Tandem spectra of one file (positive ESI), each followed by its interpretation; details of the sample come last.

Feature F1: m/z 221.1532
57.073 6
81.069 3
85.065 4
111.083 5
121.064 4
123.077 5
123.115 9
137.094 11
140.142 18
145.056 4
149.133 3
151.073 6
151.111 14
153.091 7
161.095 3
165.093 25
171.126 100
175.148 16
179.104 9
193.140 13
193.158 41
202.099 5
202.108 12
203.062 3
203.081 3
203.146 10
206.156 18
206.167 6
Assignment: Tentative composition C14H21O2+. Retention 10.2 min.

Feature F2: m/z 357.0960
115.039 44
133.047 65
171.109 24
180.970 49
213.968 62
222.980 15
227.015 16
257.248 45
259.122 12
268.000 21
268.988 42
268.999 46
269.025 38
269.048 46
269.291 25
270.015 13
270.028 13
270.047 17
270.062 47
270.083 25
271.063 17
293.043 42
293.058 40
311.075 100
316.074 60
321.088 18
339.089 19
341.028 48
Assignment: By mass alone: 115.039 C5H7O3+. Retention 9.3 min.

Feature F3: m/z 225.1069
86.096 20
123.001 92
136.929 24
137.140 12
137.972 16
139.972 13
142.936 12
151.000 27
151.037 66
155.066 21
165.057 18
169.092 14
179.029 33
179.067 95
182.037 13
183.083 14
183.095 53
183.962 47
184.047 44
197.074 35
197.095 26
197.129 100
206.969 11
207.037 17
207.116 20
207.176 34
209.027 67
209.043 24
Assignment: By mass alone: 86.096 C5H12N+. Retention 10.3 min.

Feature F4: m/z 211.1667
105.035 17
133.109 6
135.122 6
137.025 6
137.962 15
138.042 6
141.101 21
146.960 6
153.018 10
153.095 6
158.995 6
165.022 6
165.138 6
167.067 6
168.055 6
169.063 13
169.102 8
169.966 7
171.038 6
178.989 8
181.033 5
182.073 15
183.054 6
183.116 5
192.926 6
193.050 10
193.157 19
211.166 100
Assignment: Precursor loses H2O to 193.157. Retention 9.3 min.

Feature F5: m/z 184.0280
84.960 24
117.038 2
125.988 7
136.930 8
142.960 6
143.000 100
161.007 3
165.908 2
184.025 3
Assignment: Formula candidates: C7H7ClN3O+ (44% of fragment height). The first would be C7H6ClN3O as [M+H]+. Retention 9.0 min.

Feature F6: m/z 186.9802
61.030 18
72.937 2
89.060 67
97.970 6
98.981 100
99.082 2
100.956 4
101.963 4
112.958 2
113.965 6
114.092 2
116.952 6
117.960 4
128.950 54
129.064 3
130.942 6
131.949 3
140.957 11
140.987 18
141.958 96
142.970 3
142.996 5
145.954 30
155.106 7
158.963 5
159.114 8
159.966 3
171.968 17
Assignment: Precursor loses CH3NO to 141.958. Retention 1.2 min.

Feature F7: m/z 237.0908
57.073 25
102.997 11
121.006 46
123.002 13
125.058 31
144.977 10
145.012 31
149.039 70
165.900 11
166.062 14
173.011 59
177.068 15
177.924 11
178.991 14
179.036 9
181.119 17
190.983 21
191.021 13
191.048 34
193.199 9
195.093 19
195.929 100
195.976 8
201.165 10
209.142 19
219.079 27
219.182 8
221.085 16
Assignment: Precursor loses H2O to 219.079, C2H6O to 191.048. Retention 1.2 min.

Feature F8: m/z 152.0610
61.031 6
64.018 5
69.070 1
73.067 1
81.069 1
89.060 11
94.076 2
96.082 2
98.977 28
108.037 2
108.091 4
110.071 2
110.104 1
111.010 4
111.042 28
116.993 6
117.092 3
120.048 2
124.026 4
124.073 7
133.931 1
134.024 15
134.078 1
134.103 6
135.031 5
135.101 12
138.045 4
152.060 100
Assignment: By mass alone: 117.092 C6H13O2+, 89.060 C4H9O2+. Retention 9.2 min.

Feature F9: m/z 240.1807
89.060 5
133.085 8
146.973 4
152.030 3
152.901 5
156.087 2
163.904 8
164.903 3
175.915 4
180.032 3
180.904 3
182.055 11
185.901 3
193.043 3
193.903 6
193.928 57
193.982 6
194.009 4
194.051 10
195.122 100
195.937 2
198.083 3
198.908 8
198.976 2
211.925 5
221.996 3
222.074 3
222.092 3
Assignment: Tentative composition C10H26NO5+. This spectrum alone may not be enough to confirm it. (p = 0.78). Retention 3.5 min.
Peak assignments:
89.060 C4H9O2+
195.122 C8H19O5+
Chance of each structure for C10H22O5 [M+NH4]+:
3,6,9,12-Tetraoxatetradecan-1-ol, CCOCCOCCOCCOCCO: 0.36
not listed: 0.64

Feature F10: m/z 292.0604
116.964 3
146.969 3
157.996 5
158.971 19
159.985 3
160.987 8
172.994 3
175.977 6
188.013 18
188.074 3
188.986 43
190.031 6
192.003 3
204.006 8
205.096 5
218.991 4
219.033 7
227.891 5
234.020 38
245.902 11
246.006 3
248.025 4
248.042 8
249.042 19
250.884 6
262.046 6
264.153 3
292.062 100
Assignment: No annotation. Retention 10.3 min.

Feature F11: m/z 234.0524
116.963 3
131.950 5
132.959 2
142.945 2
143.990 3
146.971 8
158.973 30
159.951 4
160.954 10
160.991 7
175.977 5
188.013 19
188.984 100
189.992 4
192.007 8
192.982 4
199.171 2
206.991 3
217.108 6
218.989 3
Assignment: Formula candidates: C8H13NO5P+ (32% of fragment height). Retention 10.3 min.

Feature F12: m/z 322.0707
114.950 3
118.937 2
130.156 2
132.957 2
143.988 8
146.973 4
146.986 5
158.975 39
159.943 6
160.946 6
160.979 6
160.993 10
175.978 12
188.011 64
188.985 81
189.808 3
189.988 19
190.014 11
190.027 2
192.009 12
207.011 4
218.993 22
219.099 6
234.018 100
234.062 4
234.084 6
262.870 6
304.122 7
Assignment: Formula candidates: C10H16N3O7S+ (82% of fragment height). Retention 10.2 min.

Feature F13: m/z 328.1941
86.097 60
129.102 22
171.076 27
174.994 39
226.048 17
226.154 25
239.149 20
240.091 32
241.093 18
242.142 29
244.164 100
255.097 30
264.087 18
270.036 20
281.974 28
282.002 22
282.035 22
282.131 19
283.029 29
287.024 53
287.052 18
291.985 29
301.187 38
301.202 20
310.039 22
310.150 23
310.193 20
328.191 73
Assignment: By mass alone: 86.097 C5H12N+. Retention 10.0 min.

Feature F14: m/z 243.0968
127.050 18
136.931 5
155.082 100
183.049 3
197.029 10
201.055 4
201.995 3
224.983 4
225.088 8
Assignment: Formula candidates: C10H15N2O5+ (42% of fragment height). Retention 1.3 min.

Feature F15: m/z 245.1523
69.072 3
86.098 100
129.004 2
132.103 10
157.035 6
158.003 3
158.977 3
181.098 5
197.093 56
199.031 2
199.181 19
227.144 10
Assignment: By mass alone: 132.103 C6H14NO2+, 86.098 C5H12N+. Retention 10.1 min.

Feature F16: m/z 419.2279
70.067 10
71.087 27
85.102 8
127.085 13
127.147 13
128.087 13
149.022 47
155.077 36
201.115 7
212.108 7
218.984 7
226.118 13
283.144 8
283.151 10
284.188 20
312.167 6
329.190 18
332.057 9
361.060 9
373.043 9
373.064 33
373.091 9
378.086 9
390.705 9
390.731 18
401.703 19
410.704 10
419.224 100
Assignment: By mass alone: 85.102 C6H13+, 71.087 C5H11+. Retention 9.7 min.

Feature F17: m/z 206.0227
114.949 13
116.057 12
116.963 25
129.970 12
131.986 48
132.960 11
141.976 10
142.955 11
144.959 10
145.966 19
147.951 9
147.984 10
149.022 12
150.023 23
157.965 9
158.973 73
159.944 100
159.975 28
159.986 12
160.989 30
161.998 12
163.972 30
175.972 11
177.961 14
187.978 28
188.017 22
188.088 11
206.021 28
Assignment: Reads as inorganic or metal-containing ion. (p = 0.80). Retention 1.1 min.

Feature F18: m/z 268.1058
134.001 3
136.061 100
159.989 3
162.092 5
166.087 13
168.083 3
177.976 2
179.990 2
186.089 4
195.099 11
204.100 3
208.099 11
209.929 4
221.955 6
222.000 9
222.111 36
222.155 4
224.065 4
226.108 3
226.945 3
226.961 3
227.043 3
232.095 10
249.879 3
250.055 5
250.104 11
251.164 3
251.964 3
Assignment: Not annotated. Retention 4.8 min.

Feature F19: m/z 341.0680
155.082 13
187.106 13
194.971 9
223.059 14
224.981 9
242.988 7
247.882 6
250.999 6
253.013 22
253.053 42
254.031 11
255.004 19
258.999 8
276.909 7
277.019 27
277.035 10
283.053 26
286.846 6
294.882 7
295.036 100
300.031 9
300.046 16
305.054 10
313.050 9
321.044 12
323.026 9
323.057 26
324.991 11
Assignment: Formula candidates: C15H13F3N2O2P+ (71% of fragment height). Precursor loses H2O to 323.057. Retention 2.8 min.

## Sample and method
Sample origin: Aspergillus sydowii
Instrument: TripleTOF 5600
Run details: material: culture supernatant; method: TripleTOF 5600+ positive, Phenyl-Hexyl nanoLC; time: 4 days; strain: EXF-12860; treatment: 5.13 M NaCl
Data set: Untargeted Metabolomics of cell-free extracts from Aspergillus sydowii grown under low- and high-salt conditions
